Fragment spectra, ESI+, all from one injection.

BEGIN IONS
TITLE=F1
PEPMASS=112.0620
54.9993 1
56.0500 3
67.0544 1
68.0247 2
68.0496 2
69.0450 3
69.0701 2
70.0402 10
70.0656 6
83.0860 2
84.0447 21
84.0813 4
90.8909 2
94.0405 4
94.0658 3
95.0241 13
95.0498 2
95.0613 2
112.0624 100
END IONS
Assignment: Ion formula C3H6N5+; adduct and structure open. Eluted at 5.1 min.

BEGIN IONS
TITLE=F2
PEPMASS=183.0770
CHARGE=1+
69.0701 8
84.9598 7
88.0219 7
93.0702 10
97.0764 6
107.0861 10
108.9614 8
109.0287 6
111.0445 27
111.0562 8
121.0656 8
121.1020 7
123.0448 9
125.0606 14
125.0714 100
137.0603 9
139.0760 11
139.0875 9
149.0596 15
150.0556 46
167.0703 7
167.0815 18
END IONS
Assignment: Likely formula C8H10N2O3 ([M+H]+, ion C8H11N2O3+). Eluted at 5.9 min.
Assigned peaks: m/z 139.0875 C7H11N2O+; m/z 125.0714 C6H9N2O+; m/z 125.0606 C7H9O2+; m/z 123.0448 C7H7O2+; m/z 111.0562 C5H7N2O+; m/z 111.0445 C6H7O2+; m/z 109.0287 C6H5O2+; m/z 97.0764 C5H9N2+; m/z 93.0702 C7H9+; m/z 69.0701 C5H9+

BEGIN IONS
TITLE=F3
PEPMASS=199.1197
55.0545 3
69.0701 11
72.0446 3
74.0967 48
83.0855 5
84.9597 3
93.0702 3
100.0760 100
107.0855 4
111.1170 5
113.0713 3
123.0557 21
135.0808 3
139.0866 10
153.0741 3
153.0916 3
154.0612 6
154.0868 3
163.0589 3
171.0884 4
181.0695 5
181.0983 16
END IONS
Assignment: Likely formula C8H14N4O2 ([M+H]+, ion C8H15N4O2+). Eluted at 5.2 min.
Assigned peaks: m/z 171.0884 C6H11N4O2+; m/z 154.0612 C6H8N3O2+; m/z 139.0866 C7H11N2O+; m/z 123.0557 C6H7N2O+; m/z 100.0760 C5H10NO+; m/z 83.0855 C6H11+; m/z 74.0967 C4H12N+; m/z 69.0701 C5H9+

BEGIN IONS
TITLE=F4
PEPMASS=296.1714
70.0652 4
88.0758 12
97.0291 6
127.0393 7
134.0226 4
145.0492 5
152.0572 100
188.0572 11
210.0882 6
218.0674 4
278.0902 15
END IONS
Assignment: Tentative composition C12H26NO7+. This scan alone may not settle the call. Some main peaks are unassigned, so the spectrum may be mixed. Eluted at 5.3 min.

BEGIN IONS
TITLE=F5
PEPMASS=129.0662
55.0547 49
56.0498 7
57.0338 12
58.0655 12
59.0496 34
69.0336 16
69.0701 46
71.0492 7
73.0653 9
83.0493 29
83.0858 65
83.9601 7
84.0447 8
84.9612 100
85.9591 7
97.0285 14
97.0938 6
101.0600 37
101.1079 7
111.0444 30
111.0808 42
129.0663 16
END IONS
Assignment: Ion formula C5H9N2O2+; adduct and structure open. Eluted at 5.3 min.

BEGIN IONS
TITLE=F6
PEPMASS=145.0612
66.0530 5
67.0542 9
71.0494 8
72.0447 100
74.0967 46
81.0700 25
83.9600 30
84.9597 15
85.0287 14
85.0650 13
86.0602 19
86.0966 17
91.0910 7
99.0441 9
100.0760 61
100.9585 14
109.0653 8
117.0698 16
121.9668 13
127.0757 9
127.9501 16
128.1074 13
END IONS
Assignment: Ion formula C5H9N2O3+; adduct and structure open. This scan alone may not settle the call. Some main peaks are unassigned, so the spectrum may be mixed. Eluted at 5.2 min.

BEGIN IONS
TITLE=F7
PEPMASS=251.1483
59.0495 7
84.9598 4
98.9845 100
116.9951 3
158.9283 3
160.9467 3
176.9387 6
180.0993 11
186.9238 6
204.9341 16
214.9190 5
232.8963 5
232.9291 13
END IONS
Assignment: Likely inorganic or metal-containing ion. Eluted at 5.0 min.

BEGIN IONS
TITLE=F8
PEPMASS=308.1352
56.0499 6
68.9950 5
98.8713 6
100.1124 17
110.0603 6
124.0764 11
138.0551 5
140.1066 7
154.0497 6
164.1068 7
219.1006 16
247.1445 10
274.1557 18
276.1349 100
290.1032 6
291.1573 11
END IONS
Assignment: Low-mass fragments fit 138.0551 C7H8NO2+, 124.0764 C7H10NO+, 110.0603 C6H8NO+, 100.1124 C6H14N+, 56.0499 C3H6N+. Eluted at 6.5 min.

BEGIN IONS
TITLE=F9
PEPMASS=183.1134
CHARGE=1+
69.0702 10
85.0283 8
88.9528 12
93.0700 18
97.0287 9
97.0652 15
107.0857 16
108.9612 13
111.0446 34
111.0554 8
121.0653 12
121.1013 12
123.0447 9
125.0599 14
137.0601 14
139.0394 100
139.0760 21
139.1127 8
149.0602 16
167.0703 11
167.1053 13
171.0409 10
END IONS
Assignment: Tentative composition C9H15N2O2+. Some main peaks are unassigned, so the spectrum may be mixed. Eluted at 6.3 min.

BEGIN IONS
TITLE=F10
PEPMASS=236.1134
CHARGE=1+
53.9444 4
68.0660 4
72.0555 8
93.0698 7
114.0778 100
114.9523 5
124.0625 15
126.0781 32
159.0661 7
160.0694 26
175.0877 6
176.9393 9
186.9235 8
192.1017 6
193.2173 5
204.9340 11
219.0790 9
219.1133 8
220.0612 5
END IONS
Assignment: Low-mass fragments fit 159.0661 C7H11O4+, 72.0555 C2H6N3+. Eluted at 5.6 min.

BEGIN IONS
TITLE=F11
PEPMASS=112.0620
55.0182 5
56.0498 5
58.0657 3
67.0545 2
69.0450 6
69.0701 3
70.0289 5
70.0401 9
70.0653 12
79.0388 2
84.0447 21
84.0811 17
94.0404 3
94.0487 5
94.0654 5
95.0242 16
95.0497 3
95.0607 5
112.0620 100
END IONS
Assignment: Ion formula C3H6N5+; adduct and structure open. Eluted at 5.9 min.

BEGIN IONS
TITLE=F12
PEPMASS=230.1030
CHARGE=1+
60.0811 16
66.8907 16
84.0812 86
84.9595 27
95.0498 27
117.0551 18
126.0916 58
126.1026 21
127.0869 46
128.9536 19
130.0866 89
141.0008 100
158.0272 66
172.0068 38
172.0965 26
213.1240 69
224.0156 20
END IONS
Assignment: Tentative composition C10H16NO5+. Some main peaks are unassigned, so the spectrum may be mixed. Eluted at 5.1 min.

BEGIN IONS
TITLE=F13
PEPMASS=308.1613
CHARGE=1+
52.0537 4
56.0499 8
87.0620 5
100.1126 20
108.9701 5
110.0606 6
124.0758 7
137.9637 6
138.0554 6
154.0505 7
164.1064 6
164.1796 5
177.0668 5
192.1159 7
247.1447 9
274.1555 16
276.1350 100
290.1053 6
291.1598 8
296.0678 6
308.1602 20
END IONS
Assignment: Formula candidates: C15H22N3O4+, score 0.44. Neutral losses: CH4O to 276.1350. Low-mass fragments fit 154.0505 C7H8NO3+, 138.0554 C7H8NO2+, 124.0758 C7H10NO+, 110.0606 C6H8NO+, 100.1126 C6H14N+, 56.0499 C3H6N+. Eluted at 6.4 min.

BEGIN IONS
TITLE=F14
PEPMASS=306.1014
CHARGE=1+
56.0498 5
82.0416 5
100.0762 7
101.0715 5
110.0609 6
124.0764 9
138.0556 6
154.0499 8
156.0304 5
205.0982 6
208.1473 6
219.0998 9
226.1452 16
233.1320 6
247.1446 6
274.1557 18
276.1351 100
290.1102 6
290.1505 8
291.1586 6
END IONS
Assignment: Neutral losses: SO3 to 226.1452. Low-mass fragments fit 138.0556 C7H8NO2+, 124.0764 C7H10NO+, 101.0715 C4H9N2O+, 100.0762 C5H10NO+, 56.0498 C3H6N+. Eluted at 6.4 min.

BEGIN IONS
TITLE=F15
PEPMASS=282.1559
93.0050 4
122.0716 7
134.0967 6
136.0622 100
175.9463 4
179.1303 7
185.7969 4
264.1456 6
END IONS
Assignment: Low-mass fragments fit 136.0622 C5H6N5+, 122.0716 C6H8N3+. Commonly read as 136.0622 (protonated adenine), though other structures fit. Eluted at 5.8 min.

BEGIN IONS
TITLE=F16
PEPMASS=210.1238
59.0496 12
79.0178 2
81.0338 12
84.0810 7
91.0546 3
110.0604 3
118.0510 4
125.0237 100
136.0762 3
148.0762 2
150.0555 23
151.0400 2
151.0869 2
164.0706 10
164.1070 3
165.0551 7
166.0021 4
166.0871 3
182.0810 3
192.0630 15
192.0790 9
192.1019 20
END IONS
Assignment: Low-mass fragments fit 84.0810 C5H10N+, 81.0338 C5H5O+, 59.0496 C3H7O+. Eluted at 6.1 min.

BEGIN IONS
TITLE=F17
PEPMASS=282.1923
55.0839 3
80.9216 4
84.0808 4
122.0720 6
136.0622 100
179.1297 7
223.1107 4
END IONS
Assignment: Low-mass fragments fit 136.0622 C5H6N5+, 122.0720 C6H8N3+. Commonly read as 136.0622 (protonated adenine), though other structures fit. Eluted at 5.8 min.

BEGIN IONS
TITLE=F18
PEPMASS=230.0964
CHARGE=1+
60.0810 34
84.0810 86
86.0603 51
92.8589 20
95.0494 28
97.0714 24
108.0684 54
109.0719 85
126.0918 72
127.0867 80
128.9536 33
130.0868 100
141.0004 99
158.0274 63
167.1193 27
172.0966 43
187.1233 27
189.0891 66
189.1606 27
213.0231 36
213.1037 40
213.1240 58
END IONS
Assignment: Tentative composition C9H16N3O2S+. Eluted at 5.6 min.
Assigned peaks: m/z 167.1193 C9H15N2O+; m/z 158.0274 C6H8NO2S+; m/z 141.0004 C6H5O2S+; m/z 130.0868 C6H12NO2+; m/z 127.0867 C6H11N2O+; m/z 126.0918 C7H12NO+; m/z 108.0684 C6H8N2+•; m/z 95.0494 C6H7O+; m/z 86.0603 C4H8NO+; m/z 84.0810 C5H10N+; m/z 60.0810 C3H10N+

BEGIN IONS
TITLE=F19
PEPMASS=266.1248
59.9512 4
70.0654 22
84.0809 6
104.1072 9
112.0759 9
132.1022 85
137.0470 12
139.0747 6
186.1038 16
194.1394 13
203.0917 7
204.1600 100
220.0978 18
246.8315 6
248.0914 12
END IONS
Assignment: Low-mass fragments fit 132.1022 C6H14NO2+, 112.0759 C6H10NO+, 104.1072 C5H14NO+, 84.0809 C5H10N+, 70.0654 C4H8N+. Commonly read as 70.0654 (proline immonium), though other structures fit. Eluted at 6.3 min.

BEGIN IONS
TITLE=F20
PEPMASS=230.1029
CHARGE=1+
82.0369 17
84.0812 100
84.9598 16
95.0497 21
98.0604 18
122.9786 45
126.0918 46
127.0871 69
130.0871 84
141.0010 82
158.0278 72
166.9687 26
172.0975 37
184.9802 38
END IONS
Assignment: Tentative composition C10H16NO5+. Some main peaks are unassigned, so the spectrum may be mixed. Eluted at 5.4 min.

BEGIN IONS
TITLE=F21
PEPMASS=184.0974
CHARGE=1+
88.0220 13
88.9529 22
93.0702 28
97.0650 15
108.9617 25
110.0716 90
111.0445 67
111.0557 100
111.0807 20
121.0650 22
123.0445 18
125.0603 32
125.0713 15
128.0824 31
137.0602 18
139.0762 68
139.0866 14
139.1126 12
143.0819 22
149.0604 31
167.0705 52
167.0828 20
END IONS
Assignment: Tentative composition C9H14NO3+. Eluted at 6.1 min.
Assigned peaks: m/z 167.0705 C9H11O3+; m/z 149.0604 C9H9O2+; m/z 139.0762 C8H11O2+; m/z 137.0602 C8H9O2+; m/z 125.0603 C7H9O2+; m/z 123.0445 C7H7O2+; m/z 121.0650 C8H9O+; m/z 111.0807 C7H11O+; m/z 111.0445 C6H7O2+; m/z 97.0650 C6H9O+; m/z 93.0702 C7H9+

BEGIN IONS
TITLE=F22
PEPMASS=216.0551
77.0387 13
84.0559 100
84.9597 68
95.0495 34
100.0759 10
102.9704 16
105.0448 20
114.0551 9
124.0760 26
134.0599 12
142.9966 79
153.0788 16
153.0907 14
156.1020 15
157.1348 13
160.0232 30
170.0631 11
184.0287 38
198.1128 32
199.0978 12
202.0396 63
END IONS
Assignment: Neutral losses: CH4O to 184.0287. Low-mass fragments fit 124.0760 C7H10NO+, 114.0551 C5H8NO2+, 105.0448 C6H5N2+, 100.0759 C5H10NO+, 95.0495 C6H7O+, 84.0559 C3H6N3+, 77.0387 C6H5+. Eluted at 6.5 min.

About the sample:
Instrument: Q Exactive
Preparation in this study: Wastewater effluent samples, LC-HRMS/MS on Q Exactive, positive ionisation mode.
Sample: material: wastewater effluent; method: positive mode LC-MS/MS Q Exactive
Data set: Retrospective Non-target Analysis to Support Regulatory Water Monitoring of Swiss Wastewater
